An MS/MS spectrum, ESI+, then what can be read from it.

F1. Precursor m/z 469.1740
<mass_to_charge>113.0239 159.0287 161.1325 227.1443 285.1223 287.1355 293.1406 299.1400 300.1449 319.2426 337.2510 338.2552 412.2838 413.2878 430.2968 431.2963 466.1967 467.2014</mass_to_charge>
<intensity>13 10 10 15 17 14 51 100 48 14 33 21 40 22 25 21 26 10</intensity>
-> Ion formula probably C22H29O11+. Much of the strong signal is not assigned to this ion. It comes off at 5.0 min.

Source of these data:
Source: Homo sapiens
Mass spectrometer: maXis
Clinical group: Crohn's disease
Material: feces
Data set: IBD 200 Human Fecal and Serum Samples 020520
Keywords: human, fecal, IBD
